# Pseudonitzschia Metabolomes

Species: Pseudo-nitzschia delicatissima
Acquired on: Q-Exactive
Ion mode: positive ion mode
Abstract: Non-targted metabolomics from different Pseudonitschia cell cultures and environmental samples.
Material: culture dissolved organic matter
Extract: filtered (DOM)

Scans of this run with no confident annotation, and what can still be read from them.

{"id": 1, "retention_time_s": 427, "precursor_charge": "1+", "precursor_mz": 233.1538, "data": [[81.0699, 4, "C6H9+"], [95.0492, 6, "C6H7O+"], [95.0856, 4, "C7H11+"], [105.0698, 13, "C8H9+"], [107.0855, 6, "C8H11+"], [109.1011, 10, "C8H13+"], [111.0438, 5, "C6H7O2+"], [117.0702, 4, "C9H9+"], [119.0853, 16, "C9H11+"], [121.1013, 13, "C9H13+"], [123.1168, 9, "C9H15+"], [131.0857, 19, "C10H11+"], [133.1011, 14, "C10H13+"], [135.0803, 4, "C9H11O+ (C6H10O lost)"], [145.1014, 21, "C11H13+ (C4H8O2 lost)"], [149.0963, 5, "C10H13O+ (C5H8O lost)"], [157.1013, 5, "C12H13+ (C3H8O2 lost)"], [159.0807, 15, "C11H11O+ (C4H10O lost)"], [159.1172, 20, "C12H15+ (C3H6O2 lost)"], [173.0961, 19, "C12H13O+ (C3H8O lost)"], [173.1322, 22, "C13H17+ (C2H4O2 lost)"], [175.1117, 15, "C12H15O+ (C3H6O lost)"], [177.1276, 4, "C12H17O+ (C3H4O lost)"], [187.1115, 11, "C13H15O+ (C2H6O lost)"], [187.1486, 13, "C14H19+ (CH2O2 lost)"], [189.1273, 21, "C13H17O+ (C2H4O lost)"], [191.1060, 4, "C12H15O2+ (C3H6 lost)"], [191.1434, 9, "C13H19O+ (C2H2O lost)"], [197.1323, 4, "C15H17+ (2 H2O lost)"], [215.1064, 9], [215.1436, 15, "C15H19O+ (H2O lost)"], [217.1591, 91], [233.1556, 100, "C15H21O2+ (precursor)"]]}
ID: The ion is C15H21O2+.

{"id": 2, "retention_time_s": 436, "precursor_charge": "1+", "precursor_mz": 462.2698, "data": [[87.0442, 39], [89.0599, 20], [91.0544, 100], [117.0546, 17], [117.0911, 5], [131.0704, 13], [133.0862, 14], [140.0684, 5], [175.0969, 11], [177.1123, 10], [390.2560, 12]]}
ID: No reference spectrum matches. Ranked ion formulas (unconfirmed): C22H40NO9+ 0.66. Assuming C22H40NO9+: fragments: 177.1123 C8H17O4+, 175.0969 C8H15O4+, 133.0862 C6H13O3+, 131.0704 C6H11O3+, 117.0911 C6H13O2+, 117.0546 C5H9O3+, 91.0544 C7H7+, 89.0599 C4H9O2+, 87.0442 C4H7O2+.

{"id": 3, "retention_time_s": 460, "precursor_charge": "1+", "precursor_mz": 393.1887, "data": [[81.0698, 1, "C6H9+"], [83.0493, 1, "C5H7O+"], [95.0495, 1, "C6H7O+"], [95.0859, 2, "C7H11+"], [105.0701, 1, "C8H9+"], [123.0804, 2, "C8H11O+"], [149.0235, 1, "C8H5O3+"], [179.1055, 1], [193.0833, 3, "C9H14NaO3+"], [216.9080, 1], [223.9050, 1], [263.1615, 2, "C14H24NaO3+"], [291.1190, 1], [301.1790, 2, "C19H25O3+ (H5NaO4 lost)"], [321.1667, 15, "C16H26NaO5+ (C3H4O2 lost)"], [329.1757, 1], [335.1830, 2, "C17H28NaO5+ (C2H2O2 lost)"], [353.3461, 1], [375.1779, 2, "C19H28NaO6+ (H2O lost)"], [393.1882, 100, "C19H30NaO7+ (precursor)"]]}
ID: Tentative composition C19H30NaO7+.

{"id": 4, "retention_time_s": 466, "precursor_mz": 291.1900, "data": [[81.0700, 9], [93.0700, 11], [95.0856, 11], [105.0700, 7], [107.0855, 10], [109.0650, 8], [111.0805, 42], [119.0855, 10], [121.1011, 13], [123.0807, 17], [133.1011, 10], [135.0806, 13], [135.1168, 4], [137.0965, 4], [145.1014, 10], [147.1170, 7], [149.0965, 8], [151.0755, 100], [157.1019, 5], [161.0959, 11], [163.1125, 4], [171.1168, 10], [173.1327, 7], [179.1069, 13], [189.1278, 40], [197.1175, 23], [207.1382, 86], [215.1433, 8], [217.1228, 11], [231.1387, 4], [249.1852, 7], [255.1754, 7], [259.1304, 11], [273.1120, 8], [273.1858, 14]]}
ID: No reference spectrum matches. No confident formula. Fragments with one fitting formula: 173.1327 C13H17+, 171.1168 C13H15+, 147.1170 C11H15+, 145.1014 C11H13+, 133.1011 C10H13+, 121.1011 C9H13+, 119.0855 C9H11+, 111.0805 C7H11O+, 107.0855 C8H11+, 105.0700 C8H9+, 95.0856 C7H11+, 93.0700 C7H9+, 81.0700 C6H9+.

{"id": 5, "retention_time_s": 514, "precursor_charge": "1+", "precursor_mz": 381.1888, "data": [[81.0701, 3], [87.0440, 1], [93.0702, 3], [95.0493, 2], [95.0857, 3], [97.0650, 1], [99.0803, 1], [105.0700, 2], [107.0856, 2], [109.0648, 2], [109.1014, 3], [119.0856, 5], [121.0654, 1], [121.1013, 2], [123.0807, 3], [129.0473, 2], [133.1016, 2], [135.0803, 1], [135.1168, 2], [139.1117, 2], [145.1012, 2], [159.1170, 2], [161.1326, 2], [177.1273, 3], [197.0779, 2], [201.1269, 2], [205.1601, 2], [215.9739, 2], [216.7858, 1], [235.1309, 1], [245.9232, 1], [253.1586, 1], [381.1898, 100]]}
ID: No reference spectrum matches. Ranked ion formulas (unconfirmed): C18H30NaO7+ 0.23. Losses from the precursor: C6H10O4 to 235.1309. Fragments with one fitting formula: 161.1326 C12H17+, 159.1170 C12H15+, 145.1012 C11H13+, 139.1117 C9H15O+, 135.1168 C10H15+, 135.0803 C9H11O+, 133.1016 C10H13+, 123.0807 C8H11O+, 121.1013 C9H13+, 121.0654 C8H9O+, 119.0856 C9H11+, 109.1014 C8H13+, 109.0648 C7H9O+, 107.0856 C8H11+, 105.0700 C8H9+, 99.0803 C6H11O+, 97.0650 C6H9O+, 95.0857 C7H11+, 95.0493 C6H7O+, 93.0702 C7H9+, 87.0440 C4H7O2+, 81.0701 C6H9+.

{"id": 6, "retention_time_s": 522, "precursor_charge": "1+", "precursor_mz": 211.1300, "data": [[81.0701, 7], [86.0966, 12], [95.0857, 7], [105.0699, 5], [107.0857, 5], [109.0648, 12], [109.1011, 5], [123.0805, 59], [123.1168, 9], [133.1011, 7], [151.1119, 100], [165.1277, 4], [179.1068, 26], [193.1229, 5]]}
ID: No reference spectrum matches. No confident formula.

{"id": 7, "retention_time_s": 525, "precursor_charge": "1+", "precursor_mz": 285.2894, "data": [[240.2324, 100, "C15H30NO+ (C2H7N lost)"], [285.2900, 57, "C17H37N2O+ (precursor)"]]}
ID: Likely N-[3-(Dimethylamino)propyl]dodecanamide, CCCCCCCCCCCC(=O)NCCCN(C)C or a close isomer (C17H36N2O, [M+H]+). Class: Fatty Acyls.
Possible structures for C17H36N2O [M+H]+ (probability): N-[3-(Dimethylamino)propyl]dodecanamide, CCCCCCCCCCCC(=O)NCCCN(C)C 0.88; not listed 0.12

{"id": 8, "retention_time_s": 531, "precursor_charge": "1+", "precursor_mz": 404.2066, "data": [[85.0288, 8, "C4H5O2+"], [93.0697, 4, "C7H9+"], [119.0483, 5, "C8H7O+"], [175.1590, 5], [186.0915, 9, "C12H12NO+"], [192.1368, 5], [235.1354, 5], [242.1541, 100, "C16H20NO+"], [344.1840, 52], [358.7206, 5], [404.2091, 48, "C22H30NO6+ (precursor)"]]}
ID: Tentative composition C22H30NO6+.
Possible structures for C22H29NO6 [M+H]+ (probability): CC(CCc1ccc(OC2OC(CO)C(O)C(O)C2O)cc1)Nc1ccccc1 0.11; CCc1ccc(Cc2c(C)cc(C)nc2OC2OC(CO)C(O)C(O)C2O)cc1 0.04; CCc1ccc(Cc2ccc(NC)cc2OC2OC(CO)C(O)C(O)C2O)cc1 0.04; not listed 0.81

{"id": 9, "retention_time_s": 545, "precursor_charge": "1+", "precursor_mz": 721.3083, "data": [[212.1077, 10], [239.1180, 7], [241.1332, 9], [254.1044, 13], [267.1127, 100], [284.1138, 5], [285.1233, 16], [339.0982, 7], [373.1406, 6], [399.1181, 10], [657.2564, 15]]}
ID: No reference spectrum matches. Ranked ion formulas (unconfirmed): C38H49N4O6S2+ 0.23.

{"id": 10, "retention_time_s": 564, "precursor_charge": "1+", "precursor_mz": 307.1874, "data": [[81.0702, 2, "C6H9+"], [93.0699, 2, "C7H9+"], [95.0856, 2, "C7H11+"], [99.0805, 2, "C6H11O+"], [105.0708, 2, "C8H9+"], [107.0492, 2, "C7H7O+"], [107.0855, 5, "C8H11+"], [109.0647, 2, "C7H9O+"], [109.1011, 5, "C8H13+"], [119.0857, 3, "C9H11+"], [121.0649, 5, "C8H9O+"], [121.1012, 2, "C9H13+"], [123.0806, 7, "C8H11O+"], [125.0967, 2, "C8H13O+"], [133.0647, 2, "C9H9O+"], [135.0804, 5, "C9H11O+"], [135.1170, 2, "C10H15+"], [137.0963, 3, "C9H13O+"], [139.0761, 2, "C8H11O2+"], [145.1008, 2, "C11H13+"], [147.0808, 10, "C10H11O+"], [147.1173, 2, "C11H15+"], [149.0962, 7, "C10H13O+"], [151.0752, 2, "C9H11O2+"], [161.0958, 2, "C11H13O+"], [163.1118, 5, "C11H15O+"], [175.1130, 2], [175.1476, 2, "C13H19+"], [177.1278, 2, "C12H17O+"], [179.1074, 2, "C11H15O2+"], [187.1126, 2, "C13H15O+"], [191.1061, 2], [271.1318, 4], [289.1812, 3], [289.2146, 2], [307.1882, 100, "C16H28NaO4+ (precursor)"]]}
ID: Tentative composition C16H28NaO4+. Another ion of the same compound would help confirm this.

{"id": 11, "retention_time_s": 572, "precursor_charge": "1+", "precursor_mz": 259.1302, "data": [[79.0545, 11, "C6H7+"], [81.0701, 25, "C6H9+"], [83.0857, 10, "C6H11+"], [91.0543, 10, "C7H7+"], [93.0699, 30, "C7H9+"], [105.0697, 26, "C8H9+"], [107.0857, 14, "C8H11+"], [109.1012, 9, "C8H13+"], [117.0700, 44, "C9H9+"], [119.0858, 26, "C9H11+"], [129.0701, 31, "C10H9+"], [131.0856, 66, "C10H11+"], [133.1012, 10, "C10H13+"], [143.0855, 100, "C11H11+"], [145.1013, 58, "C11H13+"], [157.1012, 84, "C12H13+"], [159.1171, 36, "C12H15+"], [161.0956, 11, "C11H13O+ (C3H7NaO2 lost)"], [171.1172, 42, "C13H15+ (CH5NaO3 lost)"], [173.1321, 11, "C13H17+ (CH3NaO3 lost)"], [181.1019, 28, "C14H13+ (H7NaO3 lost)"], [183.1180, 61, "C14H15+ (H5NaO3 lost)"], [185.0968, 16, "C13H13O+ (CH7NaO2 lost)"], [185.1325, 91, "C14H17+ (H3NaO3 lost)"], [199.1118, 34, "C14H15O+ (H5NaO2 lost)"], [199.1481, 56], [203.1056, 10], [209.1328, 44], [213.1638, 10], [214.1225, 14], [223.1494, 13], [227.1438, 75], [227.1835, 10], [241.1219, 11], [241.1591, 28], [259.1309, 51, "C14H20NaO3+ (precursor)"]]}
ID: Ion C14H20NaO3+, likely [M+Na]+ of C14H20O3; structure open. Another ion of the same compound would help confirm this.

{"id": 12, "retention_time_s": 577, "precursor_charge": "1+", "precursor_mz": 219.1380, "data": [[81.0701, 18, "C6H9+"], [85.0649, 5, "C5H9O+"], [91.0543, 15, "C7H7+"], [93.0700, 18, "C7H9+"], [95.0492, 6, "C6H7O+"], [95.0856, 19, "C7H11+"], [105.0700, 28, "C8H9+"], [107.0855, 20, "C8H11+"], [109.0648, 4, "C7H9O+"], [109.1013, 11, "C8H13+"], [111.0806, 7, "C7H11O+"], [117.0699, 5, "C9H9+"], [119.0856, 39, "C9H11+"], [121.0648, 5, "C8H9O+ (C6H10O lost)"], [121.1012, 54, "C9H13+ (C5H6O2 lost)"], [123.0805, 8, "C8H11O+ (C6H8O lost)"], [131.0857, 18, "C10H11+ (C4H8O2 lost)"], [133.1013, 28, "C10H13+ (C4H6O2 lost)"], [135.0806, 12, "C9H11O+ (C5H8O lost)"], [135.1168, 7, "C10H15+ (C4H4O2 lost)"], [137.0962, 7, "C9H13O+ (C5H6O lost)"], [145.1013, 49, "C11H13+ (C3H6O2 lost)"], [147.1164, 8, "C11H15+ (C3H4O2 lost)"], [149.0964, 10, "C10H13O+ (C4H6O lost)"], [159.1170, 55, "C12H15+ (C2H4O2 lost)"], [161.1327, 78, "C12H17+ (C2H2O2 lost)"], [163.1119, 46, "C11H15O+ (C3H4O lost)"], [173.1327, 37, "C13H17+ (CH2O2 lost)"], [175.1484, 17, "C13H19+ (CO2 lost)"], [176.0835, 7], [177.0910, 6, "C11H13O2+ (C3H6 lost)"], [177.1272, 8, "C12H17O+ (C2H2O lost)"], [177.1639, 13], [191.1430, 7, "C13H19O+ (CO lost)"], [201.1639, 100], [219.1389, 57, "C14H19O2+ (precursor)"]]}
ID: The ion is C14H19O2+.

{"id": 13, "retention_time_s": 585, "precursor_charge": "1+", "precursor_mz": 329.3161, "data": [[81.0701, 10, "C6H9+"], [83.0857, 6, "C6H11+"], [93.0701, 5, "C7H9+"], [95.0856, 8, "C7H11+"], [98.9843, 8], [107.0857, 5, "C8H11+"], [109.1012, 4, "C8H13+"], [121.1012, 10, "C9H13+"], [123.1171, 4, "C9H15+"], [135.1169, 10, "C10H15+"], [149.1325, 6, "C11H17+"], [219.2114, 7, "C16H27+"], [237.2216, 7, "C16H29O+ (C3H12N2O lost)"], [268.2635, 100, "C17H34NO+ (C2H7NO lost)"], [311.2577, 6], [329.3169, 11, "C19H41N2O2+ (precursor)"]]}
ID: [M+H]+ of C19H40N2O2; a weak lead is N,N-dimethyl-3-(tetradecanoylamino)propan-1-amine oxide, CCCCCCCCCCCCCC(=O)NCCC[N+](C)(C)[O-] or something close to it. A better scan would help confirm this.
Possible structures for C19H40N2O2 [M+H]+ (probability): N,N-dimethyl-3-(tetradecanoylamino)propan-1-amine oxide, CCCCCCCCCCCCCC(=O)NCCC[N+](C)(C)[O-] 0.66; not listed 0.34

{"id": 14, "retention_time_s": 594, "precursor_charge": "1+", "precursor_mz": 747.4083, "data": [[75.0109, 1], [82.1018, 1], [101.0599, 23, "C5H9O2+"], [102.0630, 2], [577.2773, 2, "C32H42NaO8+"], [627.6746, 2], [687.3856, 11, "C40H56NaO8+ (C2H4O2 lost)"], [747.4083, 100, "C42H60NaO10+ (precursor)"]]}
ID: Tentative composition C42H60NaO10+.
Possible structures for C42H60O10 [M+Na]+ (probability): COC(=O)C12CC(=O)C=C(C)CCC=C(C)C(=O)CC(C(C)C)C(=O)C1CC(C)=C1CC(OC(C)=O)C(O)C3CCC(C)(O)C(CCC(C)=CC12)O3 0.20; not listed 0.80

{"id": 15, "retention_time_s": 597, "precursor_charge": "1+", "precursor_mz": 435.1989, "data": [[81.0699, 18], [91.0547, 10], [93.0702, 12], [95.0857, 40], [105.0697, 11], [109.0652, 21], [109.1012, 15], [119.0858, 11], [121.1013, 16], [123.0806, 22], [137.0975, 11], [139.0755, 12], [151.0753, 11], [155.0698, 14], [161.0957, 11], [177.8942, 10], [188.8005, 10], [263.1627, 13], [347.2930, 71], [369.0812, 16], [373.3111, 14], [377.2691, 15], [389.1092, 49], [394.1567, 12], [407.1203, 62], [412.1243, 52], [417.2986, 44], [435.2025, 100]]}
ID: Tentative composition C21H32NaO8+. Another ion of the same compound would help confirm this.

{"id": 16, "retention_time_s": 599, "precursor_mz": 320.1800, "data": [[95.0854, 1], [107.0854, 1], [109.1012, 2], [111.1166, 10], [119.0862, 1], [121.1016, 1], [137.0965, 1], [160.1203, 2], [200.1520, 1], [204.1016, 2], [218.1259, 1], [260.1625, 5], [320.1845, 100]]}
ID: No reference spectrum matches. No confident formula. Fragments with one fitting formula: 137.0965 C9H13O+, 121.1016 C9H13+, 119.0862 C9H11+, 111.1166 C8H15+, 109.1012 C8H13+, 107.0854 C8H11+, 95.0854 C7H11+.
